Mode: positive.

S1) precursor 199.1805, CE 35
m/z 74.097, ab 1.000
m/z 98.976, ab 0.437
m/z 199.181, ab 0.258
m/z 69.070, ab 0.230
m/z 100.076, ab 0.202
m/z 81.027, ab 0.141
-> Likely formula C11H22N2O ([M+H]+, ion C11H23N2O+). Likely class: Carboxylic acids and derivatives. (p = 0.72) The spectrum may be mixed. Retention 8.3 min.
Possible structures for C11H22N2O [M+H]+ (probability): 3-cyclohexyl-1,1-diethylurea, CCN(CC)C(=O)NC1CCCCC1 (0.28) | something else (0.72)
Peak assignments: 199.181 precursor | 100.076 C5H10NO+ (loss of C6H13N) | 74.097 C4H12N+ (loss of C7H11NO) | 69.070 C5H9+ (loss of C6H14N2O)

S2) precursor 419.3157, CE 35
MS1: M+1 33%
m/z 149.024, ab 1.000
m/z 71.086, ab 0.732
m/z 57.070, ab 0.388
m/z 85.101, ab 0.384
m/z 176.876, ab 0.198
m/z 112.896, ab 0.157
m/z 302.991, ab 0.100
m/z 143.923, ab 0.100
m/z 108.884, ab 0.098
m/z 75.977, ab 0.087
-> Candidate ion formulas, none certain: C26H43O4+ 0.73. Assuming C26H43O4+: peaks explained: 149.024 C8H5O3+, 85.101 C6H13+, 71.086 C5H11+, 57.070 C4H9+. Retention 8.3 min.

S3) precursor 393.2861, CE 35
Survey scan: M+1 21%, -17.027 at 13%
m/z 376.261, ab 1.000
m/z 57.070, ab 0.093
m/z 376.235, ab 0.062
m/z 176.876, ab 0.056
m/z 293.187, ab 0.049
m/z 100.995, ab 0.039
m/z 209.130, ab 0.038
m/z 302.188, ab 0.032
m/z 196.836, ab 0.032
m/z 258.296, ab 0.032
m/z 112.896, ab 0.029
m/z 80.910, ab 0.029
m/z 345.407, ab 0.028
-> [M+NH4]+ of C21H33N3O3; a weak lead is CC(C)(C)C(=O)Nc1cc(NC(=O)C(C)(C)C)cc(NC(=O)C(C)(C)C)c1 or something close to it. Likely class: Benzene and substituted derivatives. (p = 0.51). Retention 8.4 min.
Possible structures for C21H33N3O3 [M+NH4]+ (probability): CC(C)(C)C(=O)Nc1cc(NC(=O)C(C)(C)C)cc(NC(=O)C(C)(C)C)c1 (0.42) | something else (0.58)
Peak assignments: 376.261 C21H34N3O3+ (loss of NH3) | 293.187 C16H25N2O3+ (loss of C5H12N2) | 57.070 C4H9+

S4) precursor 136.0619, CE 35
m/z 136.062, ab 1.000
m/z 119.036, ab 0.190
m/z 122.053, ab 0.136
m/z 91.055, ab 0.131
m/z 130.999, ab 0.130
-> Ion formula C5H6N5+; adduct and structure open. Retention 8.4 min.

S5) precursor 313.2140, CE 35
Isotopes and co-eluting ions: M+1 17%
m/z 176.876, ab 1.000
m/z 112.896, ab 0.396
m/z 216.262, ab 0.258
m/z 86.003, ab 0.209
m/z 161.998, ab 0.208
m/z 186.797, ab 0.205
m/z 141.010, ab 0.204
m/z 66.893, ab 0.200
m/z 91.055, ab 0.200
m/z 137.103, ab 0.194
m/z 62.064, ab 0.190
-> Ion formula C16H34KO3+; adduct and structure open. Another ion of the same compound would help confirm this. Much of the strong signal is not assigned to this ion. Retention 8.4 min.

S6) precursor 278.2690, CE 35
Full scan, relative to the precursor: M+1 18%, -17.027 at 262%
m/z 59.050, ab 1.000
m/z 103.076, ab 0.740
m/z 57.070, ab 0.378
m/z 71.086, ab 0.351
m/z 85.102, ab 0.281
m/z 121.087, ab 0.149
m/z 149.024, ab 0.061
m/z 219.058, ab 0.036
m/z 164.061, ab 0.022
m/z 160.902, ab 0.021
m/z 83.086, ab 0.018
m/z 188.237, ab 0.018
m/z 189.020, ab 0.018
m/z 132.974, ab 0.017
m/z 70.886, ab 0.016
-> [M+NH4]+ of C15H32O3; a weak lead is 1-[2-(2-methoxyethoxy)ethoxy]decane, CCCCCCCCCCOCCOCCOC or something close to it. Likely class: Organooxygen compounds. (p = 0.52). Retention 8.3 min.
Possible structures for C15H32O3 [M+NH4]+ (probability): 1-[2-(2-methoxyethoxy)ethoxy]decane, CCCCCCCCCCOCCOCCOC (0.52) | 2-(1-decoxypropan-2-yloxy)ethanol, CCCCCCCCCCOCC(C)OCCO (0.04) | something else (0.44)
Peak assignments: 121.087 C5H13O3+ (loss of C10H23N) | 103.076 C5H11O2+ (loss of C10H25NO) | 85.102 C6H13+ (loss of C9H23NO3) | 71.086 C5H11+ | 59.050 C3H7O+ | 57.070 C4H9+

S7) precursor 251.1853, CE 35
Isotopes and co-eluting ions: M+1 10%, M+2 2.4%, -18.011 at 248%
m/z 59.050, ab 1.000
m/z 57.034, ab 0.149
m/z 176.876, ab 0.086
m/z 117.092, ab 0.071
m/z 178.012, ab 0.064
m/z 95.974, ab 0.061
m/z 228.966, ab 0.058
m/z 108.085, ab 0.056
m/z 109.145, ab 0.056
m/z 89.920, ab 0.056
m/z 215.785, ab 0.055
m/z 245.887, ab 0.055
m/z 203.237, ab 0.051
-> [M+H]+ of C12H26O5; best candidate, uncertain: Tetrapropylene glycol, CC(O)COC(C)COC(C)COC(C)CO. This scan alone may not settle the call. (p = 0.51). Retention 8.4 min.
Possible structures for C12H26O5 [M+H]+ (probability): Tetrapropylene glycol, CC(O)COC(C)COC(C)COC(C)CO (0.51) | CC(O)COC(C)COCC(C)OCC(C)O (0.09) | CCC(O)OC(C)COCC(C)OC(O)CC (0.04) | something else (0.36)
Peak assignments: 117.092 C6H13O2+ (loss of C6H14O3) | 59.050 C3H7O+ (loss of C9H20O4) | 57.034 C3H5O+ (loss of C9H22O4)

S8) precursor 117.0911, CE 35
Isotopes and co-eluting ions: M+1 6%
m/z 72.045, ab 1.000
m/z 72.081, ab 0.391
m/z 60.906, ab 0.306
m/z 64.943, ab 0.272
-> Likely formula C6H12O2 ([M+H]+, ion C6H13O2+). Much of the strong signal is not assigned to this ion. Retention 8.3 min.

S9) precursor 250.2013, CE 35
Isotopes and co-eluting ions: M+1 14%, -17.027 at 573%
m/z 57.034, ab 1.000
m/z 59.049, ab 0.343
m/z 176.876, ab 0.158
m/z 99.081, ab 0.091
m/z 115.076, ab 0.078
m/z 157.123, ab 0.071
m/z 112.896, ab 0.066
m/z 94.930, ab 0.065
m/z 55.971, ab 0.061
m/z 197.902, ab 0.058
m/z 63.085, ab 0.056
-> Tentative composition C12H28NO4+. (p = 0.67). Retention 8.3 min.
Possible structures for C12H24O4 [M+NH4]+ (probability): C=CCOCC(C)OCC(C)OCC(C)O (0.31) | 2-[2-(2-prop-2-enoxypropoxy)propoxy]propan-1-ol, C=CCOC(C)COC(C)COC(C)CO (0.05) | something else (0.64)
Peak assignments: 157.123 C9H17O2+ (loss of C3H11NO2) | 115.076 C6H11O2+ (loss of C6H17NO2) | 99.081 C6H11O+ (loss of C6H17NO3) | 59.049 C3H7O+ (loss of C9H21NO3) | 57.034 C3H5O+ (loss of C9H23NO3)

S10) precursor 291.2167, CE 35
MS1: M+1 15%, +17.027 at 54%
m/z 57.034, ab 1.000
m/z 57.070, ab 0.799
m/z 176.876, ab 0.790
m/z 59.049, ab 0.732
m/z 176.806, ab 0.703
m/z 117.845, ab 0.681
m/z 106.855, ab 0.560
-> Tentative composition C15H31O5+. Much of the strong signal is not assigned to this ion. Retention 8.3 min.

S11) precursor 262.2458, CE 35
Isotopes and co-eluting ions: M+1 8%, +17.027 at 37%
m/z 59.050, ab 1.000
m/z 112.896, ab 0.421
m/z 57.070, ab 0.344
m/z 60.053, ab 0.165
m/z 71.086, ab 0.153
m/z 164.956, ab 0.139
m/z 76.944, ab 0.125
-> Likely formula C15H32O3 ([M+H]+, ion C15H33O3+). The selected precursor is its M+1 isotope peak. (p = 0.90). Retention 8.3 min.

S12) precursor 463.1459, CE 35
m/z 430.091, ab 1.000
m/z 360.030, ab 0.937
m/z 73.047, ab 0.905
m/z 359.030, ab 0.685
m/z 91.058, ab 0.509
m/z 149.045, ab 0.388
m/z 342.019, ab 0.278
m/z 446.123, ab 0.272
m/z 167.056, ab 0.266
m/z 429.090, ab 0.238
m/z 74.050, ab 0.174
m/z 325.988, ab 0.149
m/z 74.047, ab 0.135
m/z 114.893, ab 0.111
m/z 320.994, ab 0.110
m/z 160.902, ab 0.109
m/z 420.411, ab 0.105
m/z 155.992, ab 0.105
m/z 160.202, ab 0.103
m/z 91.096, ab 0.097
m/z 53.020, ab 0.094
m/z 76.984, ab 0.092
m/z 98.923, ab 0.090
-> Reads as siloxane background ion. (p = 0.95). Retention 8.4 min.

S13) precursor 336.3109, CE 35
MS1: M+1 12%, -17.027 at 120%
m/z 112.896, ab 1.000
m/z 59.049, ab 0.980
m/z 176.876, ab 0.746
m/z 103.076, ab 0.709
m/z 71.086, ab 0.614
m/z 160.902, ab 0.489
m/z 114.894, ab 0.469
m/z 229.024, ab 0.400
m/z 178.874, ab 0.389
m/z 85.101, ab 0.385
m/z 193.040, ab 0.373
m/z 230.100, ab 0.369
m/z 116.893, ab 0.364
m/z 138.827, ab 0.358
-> Tentative composition C18H42NO4+. Much of the strong signal is not assigned to this ion. Retention 8.3 min.

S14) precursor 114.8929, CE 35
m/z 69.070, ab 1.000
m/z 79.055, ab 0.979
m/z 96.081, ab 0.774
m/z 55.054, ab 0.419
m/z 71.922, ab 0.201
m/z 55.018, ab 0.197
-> Not annotated. The spectrum may be mixed. Retention 8.3 min.

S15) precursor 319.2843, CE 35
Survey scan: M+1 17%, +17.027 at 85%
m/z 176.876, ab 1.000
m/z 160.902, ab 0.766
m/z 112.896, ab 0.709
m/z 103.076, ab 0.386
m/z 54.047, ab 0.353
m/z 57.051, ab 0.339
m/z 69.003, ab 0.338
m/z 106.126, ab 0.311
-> Tentative composition C18H39O4+. Another ion of the same compound would help confirm this. Much of the strong signal is not assigned to this ion. Retention 8.4 min.

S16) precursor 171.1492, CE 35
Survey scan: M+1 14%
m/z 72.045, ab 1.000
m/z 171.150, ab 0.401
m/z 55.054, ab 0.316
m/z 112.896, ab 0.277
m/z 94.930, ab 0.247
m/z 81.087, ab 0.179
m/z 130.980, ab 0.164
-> Likely formula C9H18N2O ([M+H]+, ion C9H19N2O+). This scan alone may not settle the call. (p = 0.89). Retention 8.4 min.
Possible structures for C9H18N2O [M+H]+ (probability): 3-Cyclohexyl-1,1-dimethylurea, CN(C)C(=O)NC1CCCCC1 (0.35) | something else (0.65)
Peak assignments: 171.150 precursor | 72.045 C3H6NO+ (loss of C6H13N) | 55.054 C4H7+ (loss of C5H12N2O)

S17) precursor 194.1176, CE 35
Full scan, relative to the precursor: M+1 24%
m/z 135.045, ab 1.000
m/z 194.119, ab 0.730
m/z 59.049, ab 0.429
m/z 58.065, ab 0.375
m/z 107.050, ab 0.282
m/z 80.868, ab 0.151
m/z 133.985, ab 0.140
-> [M]+ of C11H16NO2; a weak lead is (4-carboxyphenyl)methyl-trimethylazanium, C[N+](C)(C)Cc1ccc(C(=O)O)cc1 or something close to it. (p = 0.52). Retention 8.3 min.
Possible structures for C11H16NO2 [M]+ (probability): (4-carboxyphenyl)methyl-trimethylazanium, C[N+](C)(C)Cc1ccc(C(=O)O)cc1 (0.33) | (3-carboxyphenyl)methyl-trimethylazanium, C[N+](C)(C)Cc1cccc(C(=O)O)c1 (0.06) | something else (0.61)
Peak assignments: 194.119 precursor | 135.045 C8H7O2+ (loss of C3H9N) | 107.050 C7H7O+ (loss of C4H9NO) | 59.049 C3H7O+ (loss of C8H9NO) | 58.065 C3H8N+ (loss of C8H8O2)

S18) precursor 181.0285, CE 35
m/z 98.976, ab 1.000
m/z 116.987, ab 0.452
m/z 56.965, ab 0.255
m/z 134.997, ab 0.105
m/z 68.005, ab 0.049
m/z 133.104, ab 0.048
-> Reads as inorganic or metal-containing ion. (p = 0.80). Retention 8.4 min.

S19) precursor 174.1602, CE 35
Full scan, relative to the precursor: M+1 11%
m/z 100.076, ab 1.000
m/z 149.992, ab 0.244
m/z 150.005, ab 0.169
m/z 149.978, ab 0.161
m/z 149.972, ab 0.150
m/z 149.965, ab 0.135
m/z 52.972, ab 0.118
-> Likely formula C8H19N3O ([M+H]+, ion C8H20N3O+). This scan alone may not settle the call. (p = 0.84). Retention 8.3 min.
Possible structures for C8H19N3O [M+H]+ (probability): N-[3-(3-aminopropylamino)propyl]acetamide, CC(=O)NCCCNCCCN (0.14) | something else (0.86)
Peak assignments: 100.076 C5H10NO+ (loss of C3H10N2)

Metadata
Source: Vibrio cholerae
Acquired on: Thermo Fusion Orbitrap
Sample: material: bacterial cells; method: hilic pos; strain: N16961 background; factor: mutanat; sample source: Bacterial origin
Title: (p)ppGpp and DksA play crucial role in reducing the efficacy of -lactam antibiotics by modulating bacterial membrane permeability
